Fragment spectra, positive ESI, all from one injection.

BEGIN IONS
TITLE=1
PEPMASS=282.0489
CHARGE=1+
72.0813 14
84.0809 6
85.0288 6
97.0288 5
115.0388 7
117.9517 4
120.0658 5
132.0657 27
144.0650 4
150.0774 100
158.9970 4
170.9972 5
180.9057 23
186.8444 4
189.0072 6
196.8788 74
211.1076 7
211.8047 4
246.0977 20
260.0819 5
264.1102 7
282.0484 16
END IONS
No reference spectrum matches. Formula: undetermined. By mass alone: 150.0774 C6H8N5+, 132.0657 C5H10NO3+, 120.0658 C4H10NO3+, 115.0388 C5H7O3+, 97.0288 C5H5O2+, 85.0288 C4H5O2+, 72.0813 C4H10N+. It comes off at 0.3 min.

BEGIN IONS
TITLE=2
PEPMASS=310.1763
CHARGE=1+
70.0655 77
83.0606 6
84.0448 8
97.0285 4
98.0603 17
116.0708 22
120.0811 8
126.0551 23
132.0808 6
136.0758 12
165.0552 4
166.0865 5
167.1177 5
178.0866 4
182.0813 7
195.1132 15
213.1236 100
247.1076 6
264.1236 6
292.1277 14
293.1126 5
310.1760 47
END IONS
Likely Pro-Pro-Pro, O=C(O)C1CCCN1C(=O)C1CCCN1C(=O)C1CCCN1 or a close isomer (C15H23N3O4, [M+H]+). Estimated probability 0.75. It comes off at 0.5 min.
Candidates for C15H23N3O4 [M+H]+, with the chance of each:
  Pro-Pro-Pro, O=C(O)C1CCCN1C(=O)C1CCCN1C(=O)C1CCCN1: 0.75
  not listed: 0.25
Peak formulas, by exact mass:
  70.0655 C4H8N+
  83.0606 C4H7N2+
  84.0448 C4H6NO+
  97.0285 C5H5O2+
  98.0603 C5H8NO+
  116.0708 C5H10NO2+
  120.0811 C8H10N+
  126.0551 C6H8NO2+
  132.0808 C9H10N+
  136.0758 C8H10NO+
  165.0552 C9H9O3+
  166.0865 C9H12NO2+
  167.1177 C9H15N2O+
  182.0813 C9H12NO3+
  195.1132 C10H15N2O2+
  213.1236 C10H17N2O3+
  247.1076 C13H15N2O3+
  264.1236 C14H18NO4+
  310.1760 C15H24N3O4+ precursor

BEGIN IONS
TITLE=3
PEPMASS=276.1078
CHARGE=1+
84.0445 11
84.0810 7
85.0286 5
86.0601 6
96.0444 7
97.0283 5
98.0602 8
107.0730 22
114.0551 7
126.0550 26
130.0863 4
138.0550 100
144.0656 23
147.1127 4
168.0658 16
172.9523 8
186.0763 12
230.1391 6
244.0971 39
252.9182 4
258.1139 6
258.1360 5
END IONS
[M+H-H2O]+ of C11H19NO8; a weak lead is N-Acetylmuramic Acid, CC(=O)NC1C(O)OC(CO)C(O)C1OC(C)C(=O)O or something close to it. Estimated probability 0.59. It comes off at 0.4 min.
Candidates, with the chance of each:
  N-Acetylmuramic Acid, CC(=O)NC1C(O)OC(CO)C(O)C1OC(C)C(=O)O as [M+H-H2O]+: 0.41
  CC(O)=NC1C2OCC(O2)C(O)C1OC(C)C(=O)O as [M+H]+: 0.19
  C=CC(=O)N(C(C)=O)C1C(O)OC(CO)C(O)C1O as [M+H]+: 0.06
  CC(=O)N(C(=O)C(C)O)C1C(O)OC(CO)C(O)C1O as [M+H-H2O]+ (in silico): 0.03
  not listed: 0.31
Peak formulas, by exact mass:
  84.0445 C4H6NO+
  84.0810 C5H10N+
  85.0286 C4H5O2+
  86.0601 C4H8NO+
  96.0444 C5H6NO+
  97.0283 C5H5O2+
  98.0602 C5H8NO+
  107.0730 C7H9N+•
  114.0551 C5H8NO2+
  126.0550 C6H8NO2+
  130.0863 C6H12NO2+
  138.0550 C7H8NO2+
  144.0656 C6H10NO3+
  168.0658 C8H10NO3+
  186.0763 C8H12NO4+

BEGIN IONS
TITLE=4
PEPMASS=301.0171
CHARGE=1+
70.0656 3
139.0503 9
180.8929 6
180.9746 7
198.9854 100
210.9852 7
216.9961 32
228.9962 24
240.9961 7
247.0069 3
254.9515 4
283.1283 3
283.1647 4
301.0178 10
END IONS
Likely inorganic or metal-containing ion. A better scan would help confirm this. Estimated probability 0.58. It comes off at 0.4 min.

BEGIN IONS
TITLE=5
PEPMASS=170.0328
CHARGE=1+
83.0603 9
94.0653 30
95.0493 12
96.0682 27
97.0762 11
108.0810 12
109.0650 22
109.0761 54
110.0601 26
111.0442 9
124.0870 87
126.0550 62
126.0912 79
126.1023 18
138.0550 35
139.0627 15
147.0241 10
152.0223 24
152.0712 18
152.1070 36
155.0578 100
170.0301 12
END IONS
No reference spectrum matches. Formula: undetermined. Precursor loses H2O to 152.0223. It comes off at 0.3 min.

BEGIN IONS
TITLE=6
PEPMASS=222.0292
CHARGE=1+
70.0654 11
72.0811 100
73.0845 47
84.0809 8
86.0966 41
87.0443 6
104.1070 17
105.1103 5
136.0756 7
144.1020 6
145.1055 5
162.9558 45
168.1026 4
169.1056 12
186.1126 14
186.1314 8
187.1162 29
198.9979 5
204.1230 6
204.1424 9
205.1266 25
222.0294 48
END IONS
[M+K]+ of C5H14NO4P, probably Phosphocholine, C[N+](C)(C)CCOP(=O)([O-])O. A better scan would help confirm this. Estimated probability 0.88. It comes off at 0.3 min.
Candidates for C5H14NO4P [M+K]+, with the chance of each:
  Phosphocholine, C[N+](C)(C)CCOP(=O)([O-])O: 0.88
  not listed: 0.12
Peak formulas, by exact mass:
  70.0654 C4H8N+
  72.0811 C4H10N+
  84.0809 C5H10N+
  86.0966 C5H12N+
  104.1070 C5H14NO+ choline
  162.9558 C2H5KO4P+
  222.0294 C5H14KNO4P+ precursor

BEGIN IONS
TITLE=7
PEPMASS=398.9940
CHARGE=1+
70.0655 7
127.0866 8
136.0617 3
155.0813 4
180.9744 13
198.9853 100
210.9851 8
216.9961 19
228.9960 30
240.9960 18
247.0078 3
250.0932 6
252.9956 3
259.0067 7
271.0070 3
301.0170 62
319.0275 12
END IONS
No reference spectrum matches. Formula: undetermined. Precursor loses HPO3 to 319.0275, H3PO4 to 301.0170. By mass alone: 127.0866 C6H11N2O+, 70.0655 C4H8N+. It comes off at 0.4 min.

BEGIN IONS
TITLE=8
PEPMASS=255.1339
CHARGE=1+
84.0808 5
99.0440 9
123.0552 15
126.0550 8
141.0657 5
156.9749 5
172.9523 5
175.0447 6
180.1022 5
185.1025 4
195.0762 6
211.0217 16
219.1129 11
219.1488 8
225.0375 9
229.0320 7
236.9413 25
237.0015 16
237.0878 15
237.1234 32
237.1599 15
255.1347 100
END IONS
Tentative composition C12H19N2O4+. It comes off at 0.4 min.

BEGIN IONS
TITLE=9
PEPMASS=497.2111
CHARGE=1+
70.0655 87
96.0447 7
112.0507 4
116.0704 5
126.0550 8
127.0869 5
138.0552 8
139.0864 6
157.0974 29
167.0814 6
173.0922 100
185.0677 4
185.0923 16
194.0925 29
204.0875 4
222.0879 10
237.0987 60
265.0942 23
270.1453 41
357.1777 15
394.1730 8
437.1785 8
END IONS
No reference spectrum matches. Formula: undetermined. By mass alone: 173.0922 C7H13N2O3+, 157.0974 C7H13N2O2+, 139.0864 C7H11N2O+, 138.0552 C7H8NO2+, 127.0869 C6H11N2O+, 126.0550 C6H8NO2+, 116.0704 C5H10NO2+, 96.0447 C5H6NO+, 70.0655 C4H8N+. It comes off at 0.4 min.

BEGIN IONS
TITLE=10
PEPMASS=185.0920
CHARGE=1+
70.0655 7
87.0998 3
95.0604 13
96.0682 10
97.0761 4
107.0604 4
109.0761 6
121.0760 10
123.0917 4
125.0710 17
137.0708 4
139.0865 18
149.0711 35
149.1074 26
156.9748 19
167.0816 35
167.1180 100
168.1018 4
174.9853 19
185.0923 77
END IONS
Ion C8H13N2O3+, likely [M+H]+ of C8H12N2O3; structure open. It comes off at 0.4 min.

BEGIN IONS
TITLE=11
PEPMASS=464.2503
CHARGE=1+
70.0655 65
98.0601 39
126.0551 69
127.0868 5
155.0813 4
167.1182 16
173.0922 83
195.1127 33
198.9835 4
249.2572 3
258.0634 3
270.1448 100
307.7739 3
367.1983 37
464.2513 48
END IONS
Likely O=C(O)CNC(=O)C1CCCN1C(=O)C1CCCN1C(=O)C1CCCN1C(=O)C1CCCN1 or a close isomer (C22H33N5O6, [M+H]+). Class: Polypeptides. Estimated probability 0.74. It comes off at 0.4 min.
Candidates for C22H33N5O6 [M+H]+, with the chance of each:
  O=C(O)CNC(=O)C1CCCN1C(=O)C1CCCN1C(=O)C1CCCN1C(=O)C1CCCN1: 0.74
  not listed: 0.26
Peak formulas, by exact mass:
  70.0655 C4H8N+
  98.0601 C5H8NO+
  126.0551 C6H8NO2+
  127.0868 C6H11N2O+
  155.0813 C7H11N2O2+
  167.1182 C9H15N2O+
  173.0922 C7H13N2O3+
  195.1127 C10H15N2O2+
  270.1448 C12H20N3O4+
  367.1983 C17H27N4O5+
  464.2513 C22H34N5O6+ precursor

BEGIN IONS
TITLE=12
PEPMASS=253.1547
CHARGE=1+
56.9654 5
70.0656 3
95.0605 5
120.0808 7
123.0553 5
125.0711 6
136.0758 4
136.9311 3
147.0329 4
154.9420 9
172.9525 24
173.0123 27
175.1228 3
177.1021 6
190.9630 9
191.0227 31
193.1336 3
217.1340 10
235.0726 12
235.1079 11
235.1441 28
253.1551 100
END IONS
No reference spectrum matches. Formula: undetermined. Precursor loses H2O to 235.1441, 2 H2O to 217.1340, C2H4O2 to 193.1336. By mass alone: 136.0758 C8H10NO+, 125.0711 C6H9N2O+, 123.0553 C6H7N2O+, 120.0808 C8H10N+, 95.0605 C5H7N2+, 70.0656 C4H8N+. It comes off at 0.5 min.

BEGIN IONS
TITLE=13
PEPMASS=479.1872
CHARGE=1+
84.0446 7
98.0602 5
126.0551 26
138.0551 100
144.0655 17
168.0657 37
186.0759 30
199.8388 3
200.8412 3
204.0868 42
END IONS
Likely (NAG)(NAM)-None, CC(=O)NC1C(OC2C(CO)OC(O)C(NC(C)=O)C2OC(C)C(=O)O)OC(CO)C(O)C1O or a close isomer (C19H32N2O13, [M+H-H2O]+). Estimated probability 0.81. It comes off at 0.5 min.
Candidates, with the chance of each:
  (NAG)(NAM)-None, CC(=O)NC1C(OC2C(CO)OC(O)C(NC(C)=O)C2OC(C)C(=O)O)OC(CO)C(O)C1O as [M+H-H2O]+: 0.48
  (NAG)(anNAM)-None, CC(=O)NC1C(OC2C3COC(O3)C(NC(C)=O)C2OC(C)C(=O)O)OC(CO)C(O)C1O as [M+H]+: 0.07
  beta-MurNAc-(1->4)-GlcpNAc, CC(=O)NC1C(O)OC(CO)C(OC2OC(CO)C(O)C(OC(C)C(=O)O)C2NC(C)=O)C1O as [M+H-H2O]+: 0.07
  CC(=O)NC1C(OC(=O)C(C)OC2C(O)C(CO)OC(O)C2NC(C)=O)OC(CO)C(O)C1O as [M+H-H2O]+: 0.03
  not listed: 0.35
Peak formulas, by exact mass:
  84.0446 C4H6NO+
  98.0602 C5H8NO+
  126.0551 C6H8NO2+
  138.0551 C7H8NO2+
  144.0655 C6H10NO3+
  168.0657 C8H10NO3+
  186.0759 C8H12NO4+
  204.0868 C8H14NO5+

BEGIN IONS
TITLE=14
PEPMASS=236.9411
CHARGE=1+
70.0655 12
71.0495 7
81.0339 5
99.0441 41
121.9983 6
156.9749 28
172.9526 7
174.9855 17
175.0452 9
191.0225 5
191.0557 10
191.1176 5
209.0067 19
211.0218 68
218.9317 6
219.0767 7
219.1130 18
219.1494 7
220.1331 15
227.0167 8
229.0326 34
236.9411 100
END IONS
Likely inorganic or metal-containing ion. A better scan would help confirm this. Estimated probability 0.78. It comes off at 0.4 min.

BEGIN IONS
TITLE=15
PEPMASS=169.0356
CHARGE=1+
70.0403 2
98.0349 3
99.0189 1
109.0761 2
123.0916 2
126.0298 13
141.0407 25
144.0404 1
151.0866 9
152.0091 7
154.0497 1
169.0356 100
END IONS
[M+H]+ of C5H4N4O3, probably Uric acid, O=c1[nH]c(=O)c2[nH]c(O)nc2[nH]1. Estimated probability 0.88. It comes off at 0.4 min.
Candidates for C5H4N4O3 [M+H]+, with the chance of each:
  Uric acid, O=c1[nH]c(=O)c2[nH]c(O)nc2[nH]1: 0.88
  2,4-dihydro-1H-pyrazolo[4,3-d]pyrimidine-3,5,7-trione, O=c1[nH]c(=O)c2[nH][nH]c(=O)c2[nH]1: 0.04
  not listed: 0.08
Peak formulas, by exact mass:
  98.0349 C3H4N3O+
  126.0298 C4H4N3O2+
  141.0407 C4H5N4O2+
  169.0356 C5H5N4O3+ precursor

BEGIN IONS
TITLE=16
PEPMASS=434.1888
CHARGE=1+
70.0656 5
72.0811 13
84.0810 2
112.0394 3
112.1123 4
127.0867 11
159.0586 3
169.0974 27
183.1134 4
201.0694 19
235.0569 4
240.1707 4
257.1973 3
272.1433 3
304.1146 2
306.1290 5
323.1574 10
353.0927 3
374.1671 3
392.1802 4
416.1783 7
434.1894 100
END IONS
Ion C17H32N5O4S2+, likely [M+H]+ of C17H31N5O4S2; structure open. Class: Carboxylic acids and derivatives. Estimated probability 0.87. It comes off at 0.4 min.
Peak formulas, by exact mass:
  70.0656 C4H8N+
  72.0811 C4H10N+
  84.0810 C5H10N+
  112.0394 C5H6NO2+
  112.1123 C7H14N+
  127.0867 C6H11N2O+
  159.0586 C6H11N2OS+
  169.0974 C8H13N2O2+
  183.1134 C9H15N2O2+
  240.1707 C12H22N3O2+
  257.1973 C12H25N4O2+
  272.1433 C12H22N3O2S+
  304.1146 C12H22N3O2S2+
  323.1574 C12H27N4O2S2+
  374.1671 C15H28N5O2S2+
  416.1783 C17H30N5O3S2+
  434.1894 C17H32N5O4S2+ precursor

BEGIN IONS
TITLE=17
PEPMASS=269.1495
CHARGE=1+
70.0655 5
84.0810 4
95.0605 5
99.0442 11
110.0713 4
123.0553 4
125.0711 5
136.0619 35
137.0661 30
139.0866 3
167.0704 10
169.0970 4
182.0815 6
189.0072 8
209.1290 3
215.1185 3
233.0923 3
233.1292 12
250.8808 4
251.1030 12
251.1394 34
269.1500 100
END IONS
Tentative composition C13H21N2O4+. Estimated probability 0.55. It comes off at 0.4 min.
Peak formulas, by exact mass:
  70.0655 C4H8N+
  84.0810 C5H10N+
  95.0605 C5H7N2+
  99.0442 C5H7O2+
  123.0553 C6H7N2O+
  125.0711 C6H9N2O+
  139.0866 C7H11N2O+
  167.0704 C9H11O3+
  169.0970 C8H13N2O2+
  182.0815 C9H12NO3+
  209.1290 C11H17N2O2+
  215.1185 C13H15N2O+
  233.1292 C13H17N2O2+
  251.1394 C13H19N2O3+
  269.1500 C13H21N2O4+ precursor

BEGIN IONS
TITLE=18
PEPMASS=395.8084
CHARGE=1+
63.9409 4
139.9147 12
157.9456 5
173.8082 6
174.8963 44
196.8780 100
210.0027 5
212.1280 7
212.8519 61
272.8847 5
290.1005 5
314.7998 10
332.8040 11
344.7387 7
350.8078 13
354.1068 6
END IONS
Likely inorganic or metal-containing ion. Estimated probability 0.65. It comes off at 0.3 min.

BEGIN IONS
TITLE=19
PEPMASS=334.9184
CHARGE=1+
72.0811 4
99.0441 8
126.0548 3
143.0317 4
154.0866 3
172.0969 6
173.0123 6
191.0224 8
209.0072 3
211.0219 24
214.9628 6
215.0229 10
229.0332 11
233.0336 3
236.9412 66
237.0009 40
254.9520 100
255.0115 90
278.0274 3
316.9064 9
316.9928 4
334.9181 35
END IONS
Likely inorganic or metal-containing ion. A better scan would help confirm this. Estimated probability 0.77. It comes off at 0.4 min.

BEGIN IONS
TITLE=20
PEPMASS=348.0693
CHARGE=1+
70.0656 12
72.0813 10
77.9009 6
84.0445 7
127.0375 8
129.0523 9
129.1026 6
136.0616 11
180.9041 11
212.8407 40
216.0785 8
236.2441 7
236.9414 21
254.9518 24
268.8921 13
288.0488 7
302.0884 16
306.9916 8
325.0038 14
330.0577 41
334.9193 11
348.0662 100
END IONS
Likely inorganic or metal-containing ion. A better scan would help confirm this. Estimated probability 0.62. It comes off at 0.4 min.

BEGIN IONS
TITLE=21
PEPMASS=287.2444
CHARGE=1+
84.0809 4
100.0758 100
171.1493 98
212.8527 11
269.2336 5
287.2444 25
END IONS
[M+H]+ of C14H30N4O2, probably N1,N12-Diacetylspermine, CC(=O)NCCCNCCCCNCCCNC(C)=O. Class: Carboximidic acids and derivatives. Estimated probability 0.73. It comes off at 0.3 min.
Candidates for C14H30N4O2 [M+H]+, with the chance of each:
  N1,N12-Diacetylspermine, CC(=O)NCCCNCCCCNCCCNC(C)=O: 0.73
  not listed: 0.27
Peak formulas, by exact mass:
  100.0758 C5H10NO+ from *CCCNC(C)=O
  171.1493 C9H19N2O+ from *CCCCNCCCNC(C)=O
  269.2336 C14H29N4O+
  287.2444 C14H31N4O2+ precursor

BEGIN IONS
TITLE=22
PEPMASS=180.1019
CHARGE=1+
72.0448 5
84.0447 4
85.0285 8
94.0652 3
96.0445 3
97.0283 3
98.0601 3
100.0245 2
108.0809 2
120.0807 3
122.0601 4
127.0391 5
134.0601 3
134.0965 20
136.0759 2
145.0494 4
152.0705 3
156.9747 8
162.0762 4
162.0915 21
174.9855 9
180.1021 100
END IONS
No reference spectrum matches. Formula: undetermined. Precursor loses H2O to 162.0915, CH2O2 to 134.0965, C2H6O to 134.0601, C2H4O2 to 120.0807. By mass alone: 152.0705 C8H10NO2+, 136.0759 C8H10NO+, 134.0965 C9H12N+, 122.0601 C7H8NO+, 120.0807 C8H10N+, 108.0809 C7H10N+, 98.0601 C5H8NO+, 97.0283 C5H5O2+, 96.0445 C5H6NO+, 94.0652 C6H8N+, 85.0285 C4H5O2+, 84.0447 C4H6NO+, 72.0448 C3H6NO+. It comes off at 0.5 min.

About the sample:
Organism: Homo sapiens
Acquired on: Q Exactive
Study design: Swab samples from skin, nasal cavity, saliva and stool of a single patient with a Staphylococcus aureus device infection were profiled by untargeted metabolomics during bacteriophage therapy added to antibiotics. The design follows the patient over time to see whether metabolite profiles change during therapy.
Sample metadata: material: saliva swab; extract: methanol-water (4:1); treatment: bacteriophage therapy with antibiotics; time: day 24; clinical group: Staphylococcus aureus device infection; method: C18 reverse phase, positive ESI, Q Exactive
Project: Bacteriophage
Tags: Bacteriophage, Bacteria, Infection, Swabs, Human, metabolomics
